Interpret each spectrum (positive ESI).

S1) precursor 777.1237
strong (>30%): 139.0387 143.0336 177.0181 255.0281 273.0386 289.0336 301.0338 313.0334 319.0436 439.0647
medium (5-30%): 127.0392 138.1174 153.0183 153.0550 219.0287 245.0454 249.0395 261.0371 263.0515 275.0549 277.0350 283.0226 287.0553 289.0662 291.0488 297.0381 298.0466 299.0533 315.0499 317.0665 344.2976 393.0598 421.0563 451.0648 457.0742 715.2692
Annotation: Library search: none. Formula: undetermined. By mass alone: 153.0550 C8H9O3+, 143.0336 C6H7O4+, 139.0387 C7H7O3+, 127.0392 C6H7O3+. RT = 218 s

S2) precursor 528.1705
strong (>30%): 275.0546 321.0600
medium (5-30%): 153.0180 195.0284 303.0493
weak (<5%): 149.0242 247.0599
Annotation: Ion formula probably C23H30NO13+. This ion alone may not settle the call. (p = 0.81). RT = 223 s.
Annotated peaks: m/z 321.0600 C15H13O8+; m/z 303.0493 C15H11O7+; m/z 275.0546 C14H11O6+; m/z 195.0284 C9H7O5+; m/z 153.0180 C7H5O4+

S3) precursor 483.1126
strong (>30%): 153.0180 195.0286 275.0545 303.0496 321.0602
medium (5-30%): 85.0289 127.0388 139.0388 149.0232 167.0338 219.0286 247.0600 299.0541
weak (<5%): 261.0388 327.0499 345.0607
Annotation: Tentatively O=C1c2c(O)cc(OC3OC(CO)C(O)C(O)C3O)cc2OC(c2cc(O)c(O)c(O)c2)C1O or a related isomer (C21H22O13, [M+H]+). Likely class: Flavonoids. (p = 0.52). RT = 223 s.
Annotated peaks: m/z 345.0607 C17H13O8+; m/z 321.0602 C15H13O8+; m/z 303.0496 C15H11O7+; m/z 299.0541 C16H11O6+; m/z 275.0545 C14H11O6+; m/z 247.0600 C13H11O5+; m/z 219.0286 C11H7O5+; m/z 195.0286 C9H7O5+; m/z 167.0338 C8H7O4+; m/z 153.0180 C7H5O4+; m/z 149.0232 C8H5O3+; m/z 139.0388 C7H7O3+; m/z 127.0388 C6H7O3+; m/z 85.0289 C4H5O2+

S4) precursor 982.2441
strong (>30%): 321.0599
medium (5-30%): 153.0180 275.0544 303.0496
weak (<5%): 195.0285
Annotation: Ion formula probably C42H48NO26+. (p = 0.61). RT = 224 s.
Annotated peaks: m/z 321.0599 C15H13O8+; m/z 303.0496 C15H11O7+; m/z 275.0544 C14H11O6+; m/z 195.0285 C9H7O5+; m/z 153.0180 C7H5O4+

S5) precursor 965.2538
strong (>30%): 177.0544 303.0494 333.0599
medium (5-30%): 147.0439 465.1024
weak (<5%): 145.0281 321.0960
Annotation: Tentatively COc1cc(C=CC(=O)OC2C(OC3C(Oc4c(-c5ccc(O)c(O)c5)oc5cc(OC6OC(CO)C(O)C(O)C6O)cc(O)c5c4=O)OC(CO)C(O)C3O)OC(CO)C(O)C2O)ccc1O or a related isomer (C43H48O25, [M+H]+). Likely class: Flavonoids. (p = 0.52). RT = 231 s.
Structure candidates for C43H48O25 [M+H]+, most likely first: COc1cc(C=CC(=O)OCC2OC(OC3C(OC4C(Oc5c(-c6ccc(O)c(O)c6)oc6cc(O)cc(O)c6c5=O)OC(CO)C(O)C4O)OC(CO)C(O)C3O)C(O)C(O)C2O)ccc1O 0.13; COc1cc(C=CC(=O)OCC2OC(OC3C(Oc4c(-c5ccc(O)c(O)c5)oc5cc(OC6OC(CO)C(O)C(O)C6O)cc(O)c5c4=O)OC(CO)C(O)C3O)C(O)C(O)C2O)ccc1O (in silico) 0.13; COc1cc(C=CC(=O)OC2C(OC3C(Oc4c(-c5ccc(O)c(O)c5)oc5cc(OC6OC(CO)C(O)C(O)C6O)cc(O)c5c4=O)OC(CO)C(O)C3O)OC(CO)C(O)C2O)ccc1O 0.05; COc1cc(C=CC(=O)OCC2OC(OC3C(Oc4c(-c5ccc(O)c(O)c5)oc5cc(O)cc(O)c5c4=O)OC(CO)C(O)C3O)C(O)C(OC3OC(CO)C(O)C(O)C3O)C2O)ccc1O (in silico) 0.03; something else 0.66
Annotated peaks: m/z 465.1024 C21H21O12+; m/z 333.0599 C16H13O8+; m/z 303.0494 C15H11O7+; m/z 177.0544 C10H9O3+; m/z 147.0439 C9H7O2+

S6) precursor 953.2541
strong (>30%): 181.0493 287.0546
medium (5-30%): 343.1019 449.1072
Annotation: Ion formula probably C42H49O25+. (p = 0.85). RT = 236 s.
Annotated peaks: m/z 449.1072 C21H21O11+; m/z 343.1019 C15H19O9+; m/z 287.0546 C15H11O6+; m/z 181.0493 C9H9O4+

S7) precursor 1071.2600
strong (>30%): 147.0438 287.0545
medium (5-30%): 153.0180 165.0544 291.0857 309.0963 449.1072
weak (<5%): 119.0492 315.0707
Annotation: Ion formula probably C49H51O27+. (p = 0.86). RT = 241 s.
Annotated peaks: m/z 449.1072 C21H21O11+; m/z 315.0707 C13H15O9+; m/z 309.0963 C15H17O7+; m/z 291.0857 C15H15O6+; m/z 287.0545 C15H11O6+; m/z 165.0544 C9H9O3+; m/z 153.0180 C7H5O4+; m/z 147.0438 C9H7O2+; m/z 119.0492 C8H7O+

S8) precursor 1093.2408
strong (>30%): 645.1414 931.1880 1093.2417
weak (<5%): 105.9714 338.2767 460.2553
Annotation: Likely formula C49H50O27 ([M+Na]+, ion C49H50NaO27+). This ion alone may not settle the call. (p = 0.80). RT = 241 s.
Annotated peaks: m/z 1093.2417 C49H50NaO27+ (precursor); m/z 931.1880 C43H40NaO22+; m/z 645.1414 C28H30NaO16+

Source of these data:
Source: Adromischus cristatus
MS platform: Orbitrap Fusion
Setting: botanical garden, adult live plants
Material: flower
Title: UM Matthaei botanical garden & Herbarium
